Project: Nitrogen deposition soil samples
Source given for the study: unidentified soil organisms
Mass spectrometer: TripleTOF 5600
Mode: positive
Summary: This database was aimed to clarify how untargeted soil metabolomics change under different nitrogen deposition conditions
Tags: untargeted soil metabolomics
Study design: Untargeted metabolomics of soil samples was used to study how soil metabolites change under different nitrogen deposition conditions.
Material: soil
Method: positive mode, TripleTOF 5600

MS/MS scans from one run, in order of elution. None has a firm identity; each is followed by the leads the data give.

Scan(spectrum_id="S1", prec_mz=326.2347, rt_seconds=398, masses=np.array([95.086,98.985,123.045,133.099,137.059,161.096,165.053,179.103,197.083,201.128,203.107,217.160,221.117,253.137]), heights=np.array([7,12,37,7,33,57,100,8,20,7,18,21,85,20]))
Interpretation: Low-mass fragments fit 123.045 C7H7O2+, 95.086 C7H11+.

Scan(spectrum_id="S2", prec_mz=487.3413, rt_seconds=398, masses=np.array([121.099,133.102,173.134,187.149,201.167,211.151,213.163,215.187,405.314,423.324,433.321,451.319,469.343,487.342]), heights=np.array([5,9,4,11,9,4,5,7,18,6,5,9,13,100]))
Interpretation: The ion is C30H47O5+.

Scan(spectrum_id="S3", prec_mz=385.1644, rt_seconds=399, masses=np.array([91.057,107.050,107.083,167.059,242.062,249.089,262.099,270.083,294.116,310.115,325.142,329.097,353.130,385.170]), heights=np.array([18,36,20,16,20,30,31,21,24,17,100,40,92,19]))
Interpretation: Precursor loses C2H4O2 to 325.142. Low-mass fragments fit 107.050 C7H7O+.

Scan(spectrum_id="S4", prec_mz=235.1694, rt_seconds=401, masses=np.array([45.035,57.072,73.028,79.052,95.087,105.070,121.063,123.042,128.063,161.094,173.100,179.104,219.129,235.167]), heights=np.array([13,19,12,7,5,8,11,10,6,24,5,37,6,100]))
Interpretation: Low-mass fragments fit 105.070 C8H9+, 73.028 C3H5O2+.

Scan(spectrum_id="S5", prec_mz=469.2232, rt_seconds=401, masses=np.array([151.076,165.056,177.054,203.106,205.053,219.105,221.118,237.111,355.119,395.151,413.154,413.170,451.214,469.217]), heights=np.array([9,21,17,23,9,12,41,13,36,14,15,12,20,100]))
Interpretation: Precursor loses H2O to 451.214.

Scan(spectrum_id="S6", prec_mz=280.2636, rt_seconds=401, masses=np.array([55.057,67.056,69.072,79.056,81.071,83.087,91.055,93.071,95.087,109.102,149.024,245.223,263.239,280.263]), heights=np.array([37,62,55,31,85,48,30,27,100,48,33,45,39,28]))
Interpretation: The ion is C18H34NO+.

Scan(spectrum_id="S7", prec_mz=455.2066, rt_seconds=401, masses=np.array([135.043,151.039,151.075,163.039,185.090,203.104,219.100,221.117,233.079,247.096,315.087,381.130,399.142,455.205]), heights=np.array([9,5,11,24,5,37,20,96,7,9,6,11,15,100]), assignment=["C8H7O2+","C8H7O3+","C9H11O2+","C9H7O3+","","","","C13H17O3+","","C14H15O4+","C17H15O6+","","C22H23O7+ (loss of C4H8)","C26H31O7+ precursor"])
Interpretation: Likely formula C26H30O7 ([M+H]+, ion C26H31O7+). Class: Isoflavonoids.

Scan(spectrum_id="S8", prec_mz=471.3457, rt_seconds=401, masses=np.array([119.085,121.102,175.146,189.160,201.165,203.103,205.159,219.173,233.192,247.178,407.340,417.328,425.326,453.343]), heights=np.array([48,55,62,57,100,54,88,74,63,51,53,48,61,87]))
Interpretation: Low-mass fragments fit 121.102 C9H13+.

Scan(spectrum_id="S9", prec_mz=562.3006, rt_seconds=401, masses=np.array([131.049,133.064,137.060,147.044,161.059,163.075,179.070,199.076,231.083,291.102,323.127,393.176,425.193,443.205]), heights=np.array([100,12,11,14,74,74,71,11,12,47,43,54,29,19]), assignment=["C9H7O+","","C8H9O2+","C9H7O2+","C10H9O2+","C10H11O2+","C10H11O3+","C13H11O2+","","C19H15O3+","","","","C25H31O7+"])
Interpretation: [M+NH4]+ of C30H40O9; a weak lead is COc1cc(C(O)C(COC(=O)CC(C)C)Oc2ccc(C=CCOC(=O)CC(C)C)cc2OC)ccc1O or something close to it.
Chance of each structure for C30H40O9 [M+NH4]+: COc1cc(C(O)C(COC(=O)CC(C)C)Oc2ccc(C=CCOC(=O)CC(C)C)cc2OC)ccc1O (41%); not listed (59%)

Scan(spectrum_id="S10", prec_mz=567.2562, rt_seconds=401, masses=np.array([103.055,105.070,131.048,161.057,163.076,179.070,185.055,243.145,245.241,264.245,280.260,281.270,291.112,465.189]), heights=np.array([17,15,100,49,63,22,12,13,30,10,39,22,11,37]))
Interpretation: Low-mass fragments fit 105.070 C8H9+, 103.055 C8H7+.

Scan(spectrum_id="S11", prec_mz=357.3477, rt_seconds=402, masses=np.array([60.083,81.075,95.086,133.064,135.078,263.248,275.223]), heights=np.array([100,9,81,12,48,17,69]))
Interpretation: Tentative composition C21H45N2O2+. A better scan would help confirm this.

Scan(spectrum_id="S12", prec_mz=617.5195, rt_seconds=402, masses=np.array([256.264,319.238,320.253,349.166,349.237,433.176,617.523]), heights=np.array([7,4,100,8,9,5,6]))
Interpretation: Tentative composition C36H70N2NaO4+.

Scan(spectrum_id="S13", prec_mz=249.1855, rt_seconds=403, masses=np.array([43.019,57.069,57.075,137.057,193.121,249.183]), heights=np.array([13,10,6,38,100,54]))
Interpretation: The ion is C16H25O2+. A better scan would help confirm this.

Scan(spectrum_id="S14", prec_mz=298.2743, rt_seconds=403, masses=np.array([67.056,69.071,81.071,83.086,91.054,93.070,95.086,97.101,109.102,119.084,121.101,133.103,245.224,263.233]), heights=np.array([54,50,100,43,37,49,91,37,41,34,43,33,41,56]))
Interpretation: Likely formula C18H35NO2 ([M+H]+, ion C18H36NO2+).

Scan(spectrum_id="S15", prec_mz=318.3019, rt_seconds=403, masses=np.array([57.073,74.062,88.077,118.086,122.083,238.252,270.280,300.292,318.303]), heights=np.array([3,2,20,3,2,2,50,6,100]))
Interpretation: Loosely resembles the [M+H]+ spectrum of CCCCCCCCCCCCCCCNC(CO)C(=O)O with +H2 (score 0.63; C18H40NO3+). Tentative formulas, best first: C18H40NO3+ 0.73. Top candidate: [M+H]+ of C18H39NO3. If C18H40NO3+: fragments: 300.292 C18H38NO2+, 270.280 C17H36NO+, 238.252 C16H32N+, 118.086 C5H12NO2+, 88.077 C4H10NO+. Precursor loses H2O to 300.292.

Scan(spectrum_id="S16", prec_mz=338.2697, rt_seconds=403, masses=np.array([67.055,69.071,91.054,93.071,95.086,113.099,119.088,165.129,177.127,181.123,275.236,293.248,303.243,321.241]), heights=np.array([23,22,21,27,27,28,27,17,16,32,49,46,26,100]), assignment=["C5H7+","C5H9+","C7H7+","C7H9+","C7H11+","","","","C12H17O+","C11H17O2+","C19H31O+ (loss of CH5NO2)","C19H33O2+ (loss of CH3NO)","",""])
Interpretation: The ion is C20H36NO3+.

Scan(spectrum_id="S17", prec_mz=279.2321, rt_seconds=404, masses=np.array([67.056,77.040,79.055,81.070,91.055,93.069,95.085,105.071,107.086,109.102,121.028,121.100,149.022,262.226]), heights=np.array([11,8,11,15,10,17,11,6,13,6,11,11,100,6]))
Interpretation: The ion is C18H31O2+. Much of the strong signal is not assigned to this ion.

Scan(spectrum_id="S18", prec_mz=297.2437, rt_seconds=404, masses=np.array([67.056,79.055,81.070,91.055,93.070,95.085,105.069,107.086,109.101,121.101,131.086,149.095,261.222,280.235]), heights=np.array([77,66,77,47,100,72,26,78,28,48,30,33,27,38]), assignment=["","C6H7+","C6H9+","C7H7+","C7H9+","C7H11+","C8H9+","C8H11+","C8H13+","C9H13+","C10H11+","C10H13O+","C18H29O+ (loss of 2 H2O)",""])
Interpretation: Tentatively the lipid FA 18:2;O (C18H32O3, [M+H]+).

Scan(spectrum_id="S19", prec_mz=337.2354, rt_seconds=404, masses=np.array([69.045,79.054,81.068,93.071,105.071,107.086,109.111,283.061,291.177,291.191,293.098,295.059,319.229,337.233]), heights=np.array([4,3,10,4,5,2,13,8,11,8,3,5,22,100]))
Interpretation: Tentative composition C18H34NaO4+. A better scan would help confirm this.

Scan(spectrum_id="S20", prec_mz=566.4772, rt_seconds=404, masses=np.array([95.086,103.057,109.104,111.121,114.098,161.133,175.145,245.229,251.208,263.236,280.264,298.277,449.123,493.141]), heights=np.array([4,4,7,4,3,3,5,8,5,21,100,15,10,6]), assignment=["","","","","","","","","","C18H31O+","C18H34NO+","","",""])
Interpretation: Tentative composition C34H64NO5+.

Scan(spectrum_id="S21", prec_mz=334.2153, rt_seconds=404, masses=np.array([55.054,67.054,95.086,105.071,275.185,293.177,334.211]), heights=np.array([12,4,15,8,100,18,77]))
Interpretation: Low-mass fragments fit 95.086 C7H11+, 55.054 C4H7+.

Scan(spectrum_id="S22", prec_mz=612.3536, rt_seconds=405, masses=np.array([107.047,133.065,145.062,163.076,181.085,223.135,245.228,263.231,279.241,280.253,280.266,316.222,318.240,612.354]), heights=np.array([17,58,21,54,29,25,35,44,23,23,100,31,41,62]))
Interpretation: Not annotated.

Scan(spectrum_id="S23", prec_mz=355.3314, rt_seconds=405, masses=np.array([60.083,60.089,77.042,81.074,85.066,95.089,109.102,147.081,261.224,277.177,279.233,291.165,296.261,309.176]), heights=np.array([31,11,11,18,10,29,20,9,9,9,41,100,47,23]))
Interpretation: Tentative composition C21H43N2O2+. A better scan would help confirm this. Much of the strong signal is not assigned to this ion.

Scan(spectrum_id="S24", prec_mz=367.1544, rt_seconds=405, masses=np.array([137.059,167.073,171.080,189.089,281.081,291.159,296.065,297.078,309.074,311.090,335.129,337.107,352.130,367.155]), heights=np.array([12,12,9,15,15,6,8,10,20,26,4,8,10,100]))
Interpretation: Likely formula C22H22O5 ([M+H]+, ion C22H23O5+).

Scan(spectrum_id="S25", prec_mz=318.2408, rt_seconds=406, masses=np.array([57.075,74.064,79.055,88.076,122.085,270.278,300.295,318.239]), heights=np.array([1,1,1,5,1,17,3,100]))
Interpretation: The ion is C18H33NNaO2+. This ion alone may not settle the call.

Scan(spectrum_id="S26", prec_mz=591.5103, rt_seconds=406, masses=np.array([109.103,121.103,223.171,261.210,261.225,277.219,279.232,280.264,294.241,296.257,320.253]), heights=np.array([3,4,3,3,6,12,45,6,16,100,8]), assignment=["","","","","","","C18H31O2+","C18H34NO+","","C18H34NO2+",""])
Interpretation: Tentative composition C36H67N2O4+. This ion alone may not settle the call.

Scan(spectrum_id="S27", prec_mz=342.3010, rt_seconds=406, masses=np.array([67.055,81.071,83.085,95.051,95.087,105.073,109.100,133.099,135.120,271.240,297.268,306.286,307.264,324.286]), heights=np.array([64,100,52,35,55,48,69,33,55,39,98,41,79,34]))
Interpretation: Tentative composition C20H40NO3+. A better scan would help confirm this.

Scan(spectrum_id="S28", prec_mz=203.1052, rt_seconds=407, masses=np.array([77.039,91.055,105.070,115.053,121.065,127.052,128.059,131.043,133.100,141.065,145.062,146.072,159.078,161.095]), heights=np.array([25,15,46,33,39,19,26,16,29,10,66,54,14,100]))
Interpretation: Tentative composition C13H15O2+. This ion alone may not settle the call.

Scan(spectrum_id="S29", prec_mz=277.1797, rt_seconds=407, masses=np.array([57.072,91.055,93.071,105.071,131.084,137.060,144.093,159.117,161.098,179.106,183.113,221.116,235.169,277.178]), heights=np.array([32,19,21,29,23,29,18,43,43,60,22,100,97,80]), assignment=["","C7H7+","","C8H9+","","C8H9O2+","C11H12+•","C12H15+","","C11H15O2+ (loss of C6H10O)","","","C15H23O2+ (loss of C2H2O)","C17H25O3+ precursor"])
Interpretation: Likely formula C17H24O3 ([M+H]+, ion C17H25O3+).
